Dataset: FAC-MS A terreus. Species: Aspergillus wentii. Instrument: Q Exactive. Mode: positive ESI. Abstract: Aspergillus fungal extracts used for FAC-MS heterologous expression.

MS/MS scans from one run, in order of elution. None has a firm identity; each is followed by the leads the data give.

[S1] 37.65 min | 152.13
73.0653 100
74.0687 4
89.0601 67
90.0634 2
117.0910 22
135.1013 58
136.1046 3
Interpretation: Formula: undetermined. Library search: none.

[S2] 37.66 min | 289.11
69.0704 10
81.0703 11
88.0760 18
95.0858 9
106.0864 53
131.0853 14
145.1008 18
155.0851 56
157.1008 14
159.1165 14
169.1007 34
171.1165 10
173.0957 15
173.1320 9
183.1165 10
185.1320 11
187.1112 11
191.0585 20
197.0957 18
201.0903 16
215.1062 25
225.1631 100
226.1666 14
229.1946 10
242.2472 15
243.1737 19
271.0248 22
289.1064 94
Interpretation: Small ions: 173.1320 C13H17+, 171.1165 C13H15+, 169.1007 C13H13+, 159.1165 C12H15+, 157.1008 C12H13+, 155.0851 C12H11+, 145.1008 C11H13+, 131.0853 C10H11+, 106.0864 C4H12NO2+, 95.0858 C7H11+, 88.0760 C4H10NO+. Formula: undetermined. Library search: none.

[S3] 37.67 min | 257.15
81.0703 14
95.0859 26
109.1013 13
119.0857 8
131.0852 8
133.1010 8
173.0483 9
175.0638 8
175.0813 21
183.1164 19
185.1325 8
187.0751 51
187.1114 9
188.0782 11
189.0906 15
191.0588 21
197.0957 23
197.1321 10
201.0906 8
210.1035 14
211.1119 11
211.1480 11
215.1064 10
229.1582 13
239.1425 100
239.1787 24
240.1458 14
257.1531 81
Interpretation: Small ions: 133.1010 C10H13+, 131.0852 C10H11+, 119.0857 C9H11+, 109.1013 C8H13+, 95.0859 C7H11+. Formula: undetermined. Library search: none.

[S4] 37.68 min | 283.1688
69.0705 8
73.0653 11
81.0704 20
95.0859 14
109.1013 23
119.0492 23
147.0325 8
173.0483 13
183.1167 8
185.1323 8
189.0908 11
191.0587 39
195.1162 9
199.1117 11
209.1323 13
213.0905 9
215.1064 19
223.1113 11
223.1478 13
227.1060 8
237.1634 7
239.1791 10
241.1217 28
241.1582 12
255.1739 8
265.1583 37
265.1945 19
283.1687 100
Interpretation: Small ions: 109.1013 C8H13+, 95.0859 C7H11+. Formula: undetermined. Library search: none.

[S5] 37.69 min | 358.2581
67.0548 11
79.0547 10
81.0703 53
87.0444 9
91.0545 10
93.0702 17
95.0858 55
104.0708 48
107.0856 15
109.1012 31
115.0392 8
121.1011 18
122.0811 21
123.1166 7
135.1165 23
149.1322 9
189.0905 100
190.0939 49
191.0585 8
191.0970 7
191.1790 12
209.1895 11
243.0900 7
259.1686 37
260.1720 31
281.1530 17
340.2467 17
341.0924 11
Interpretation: Small ions: 149.1322 C11H17+, 135.1165 C10H15+, 123.1166 C9H15+, 122.0811 C4H12NO3+, 121.1011 C9H13+, 115.0392 C5H7O3+, 109.1012 C8H13+, 107.0856 C8H11+, 104.0708 C4H10NO2+, 95.0858 C7H11+, 93.0702 C7H9+, 91.0545 C7H7+, 87.0444 C4H7O2+. Formula: undetermined. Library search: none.

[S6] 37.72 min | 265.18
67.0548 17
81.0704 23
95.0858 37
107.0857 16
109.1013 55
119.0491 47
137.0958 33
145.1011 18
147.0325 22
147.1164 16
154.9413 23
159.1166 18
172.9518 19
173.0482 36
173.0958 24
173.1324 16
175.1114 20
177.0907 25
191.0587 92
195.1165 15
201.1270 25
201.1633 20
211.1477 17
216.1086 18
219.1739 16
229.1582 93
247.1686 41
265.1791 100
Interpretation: Small ions: 173.1324 C13H17+, 159.1166 C12H15+, 147.1164 C11H15+, 145.1011 C11H13+, 137.0958 C9H13O+, 109.1013 C8H13+, 107.0857 C8H11+, 95.0858 C7H11+. Formula: undetermined. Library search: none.

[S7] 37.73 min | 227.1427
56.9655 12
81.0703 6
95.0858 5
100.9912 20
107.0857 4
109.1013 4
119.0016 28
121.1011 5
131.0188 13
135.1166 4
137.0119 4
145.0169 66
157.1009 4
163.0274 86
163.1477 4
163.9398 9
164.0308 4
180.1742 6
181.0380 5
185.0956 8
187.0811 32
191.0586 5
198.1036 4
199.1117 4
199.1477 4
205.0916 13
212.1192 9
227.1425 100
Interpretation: Small ions: 121.1011 C9H13+, 109.1013 C8H13+, 95.0858 C7H11+. Formula: undetermined. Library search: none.

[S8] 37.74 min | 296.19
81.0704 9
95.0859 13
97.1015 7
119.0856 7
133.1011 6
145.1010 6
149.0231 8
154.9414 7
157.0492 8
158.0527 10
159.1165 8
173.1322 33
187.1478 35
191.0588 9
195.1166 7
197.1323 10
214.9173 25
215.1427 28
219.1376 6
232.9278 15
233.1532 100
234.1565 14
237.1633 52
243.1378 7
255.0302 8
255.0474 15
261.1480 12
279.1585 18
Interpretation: Small ions: 173.1322 C13H17+, 159.1165 C12H15+, 145.1010 C11H13+, 133.1011 C10H13+, 119.0856 C9H11+, 97.1015 C7H13+, 95.0859 C7H11+. Formula: undetermined. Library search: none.

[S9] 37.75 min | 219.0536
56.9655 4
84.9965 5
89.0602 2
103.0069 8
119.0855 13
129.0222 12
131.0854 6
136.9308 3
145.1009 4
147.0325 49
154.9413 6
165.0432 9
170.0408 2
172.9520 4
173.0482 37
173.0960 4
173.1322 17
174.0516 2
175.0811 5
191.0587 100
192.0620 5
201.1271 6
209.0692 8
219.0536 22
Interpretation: Formula: undetermined. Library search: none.

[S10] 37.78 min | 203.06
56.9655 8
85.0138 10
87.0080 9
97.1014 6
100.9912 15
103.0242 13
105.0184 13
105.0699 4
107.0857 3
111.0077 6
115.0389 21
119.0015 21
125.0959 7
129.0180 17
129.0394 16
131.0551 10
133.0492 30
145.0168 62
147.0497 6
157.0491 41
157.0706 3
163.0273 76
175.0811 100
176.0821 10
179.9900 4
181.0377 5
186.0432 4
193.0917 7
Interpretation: Small ions: 125.0959 C8H13O+. Formula: undetermined. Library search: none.

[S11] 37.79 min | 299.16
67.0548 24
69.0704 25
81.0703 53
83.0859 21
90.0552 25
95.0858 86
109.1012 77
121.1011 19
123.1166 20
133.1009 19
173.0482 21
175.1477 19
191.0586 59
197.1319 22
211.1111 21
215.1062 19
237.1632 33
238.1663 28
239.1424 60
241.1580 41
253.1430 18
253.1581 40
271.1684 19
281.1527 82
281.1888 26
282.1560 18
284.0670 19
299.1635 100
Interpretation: Small ions: 133.1009 C10H13+, 123.1166 C9H15+, 121.1011 C9H13+, 109.1012 C8H13+, 95.0858 C7H11+, 90.0552 C3H8NO2+. Formula: undetermined. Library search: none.

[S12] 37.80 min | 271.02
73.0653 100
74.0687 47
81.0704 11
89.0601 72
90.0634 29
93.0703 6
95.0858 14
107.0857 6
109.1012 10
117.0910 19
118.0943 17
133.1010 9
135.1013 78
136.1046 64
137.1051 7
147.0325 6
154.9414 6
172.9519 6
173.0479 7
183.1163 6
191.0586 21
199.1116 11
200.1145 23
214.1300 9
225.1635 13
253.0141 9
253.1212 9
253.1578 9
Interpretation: Small ions: 89.0601 C4H9O2+. Formula: undetermined. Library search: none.

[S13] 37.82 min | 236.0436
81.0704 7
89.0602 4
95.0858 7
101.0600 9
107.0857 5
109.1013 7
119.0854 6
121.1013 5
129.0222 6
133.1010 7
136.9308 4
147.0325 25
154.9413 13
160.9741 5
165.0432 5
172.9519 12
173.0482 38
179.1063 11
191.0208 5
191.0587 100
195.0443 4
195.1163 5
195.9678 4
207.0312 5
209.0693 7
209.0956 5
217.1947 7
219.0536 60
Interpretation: Small ions: 101.0600 C5H9O2+. Formula: undetermined. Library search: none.

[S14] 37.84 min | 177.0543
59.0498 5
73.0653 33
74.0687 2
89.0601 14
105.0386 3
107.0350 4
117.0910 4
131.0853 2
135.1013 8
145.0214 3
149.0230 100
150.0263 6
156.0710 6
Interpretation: Small ions: 89.0601 C4H9O2+. Formula: undetermined. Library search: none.

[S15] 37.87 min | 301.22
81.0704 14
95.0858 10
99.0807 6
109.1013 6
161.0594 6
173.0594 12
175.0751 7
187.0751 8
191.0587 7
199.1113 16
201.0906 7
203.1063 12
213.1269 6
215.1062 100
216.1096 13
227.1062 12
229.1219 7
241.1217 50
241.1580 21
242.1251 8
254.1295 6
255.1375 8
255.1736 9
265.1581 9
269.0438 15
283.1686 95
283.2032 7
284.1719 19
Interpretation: Small ions: 109.1013 C8H13+, 99.0807 C6H11O+, 95.0858 C7H11+. Formula: undetermined. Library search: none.

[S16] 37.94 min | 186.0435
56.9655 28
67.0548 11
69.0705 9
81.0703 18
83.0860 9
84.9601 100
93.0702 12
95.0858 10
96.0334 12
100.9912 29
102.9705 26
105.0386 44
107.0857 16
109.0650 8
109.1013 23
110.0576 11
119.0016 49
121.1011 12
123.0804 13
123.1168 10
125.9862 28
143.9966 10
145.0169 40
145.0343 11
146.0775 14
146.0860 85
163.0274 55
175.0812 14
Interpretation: Small ions: 123.0804 C8H11O+, 109.0650 C7H9O+, 107.0857 C8H11+. Formula: undetermined. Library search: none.

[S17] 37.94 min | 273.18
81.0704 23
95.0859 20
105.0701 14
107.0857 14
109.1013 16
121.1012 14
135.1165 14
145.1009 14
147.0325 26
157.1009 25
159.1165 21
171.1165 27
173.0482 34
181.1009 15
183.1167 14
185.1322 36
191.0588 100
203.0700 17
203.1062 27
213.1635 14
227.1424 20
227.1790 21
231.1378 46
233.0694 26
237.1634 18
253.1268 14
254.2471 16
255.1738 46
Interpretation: Small ions: 135.1165 C10H15+, 121.1012 C9H13+, 109.1013 C8H13+, 107.0857 C8H11+, 95.0859 C7H11+. Formula: undetermined. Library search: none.

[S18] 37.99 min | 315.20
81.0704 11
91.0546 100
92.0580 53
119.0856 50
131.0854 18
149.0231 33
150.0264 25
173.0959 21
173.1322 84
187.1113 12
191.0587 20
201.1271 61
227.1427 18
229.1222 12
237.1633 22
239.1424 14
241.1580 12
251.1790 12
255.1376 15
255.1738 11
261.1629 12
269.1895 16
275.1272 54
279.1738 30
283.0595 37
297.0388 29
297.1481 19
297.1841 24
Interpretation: Formula: undetermined. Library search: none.

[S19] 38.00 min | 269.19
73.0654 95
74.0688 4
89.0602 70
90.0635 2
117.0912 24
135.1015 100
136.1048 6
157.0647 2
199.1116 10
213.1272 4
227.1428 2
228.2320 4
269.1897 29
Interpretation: The ion at 135.1015 would be the monomer if this is a proton-bound dimer. Small ions: 135.1015 C6H15O3+. Formula: undetermined. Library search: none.
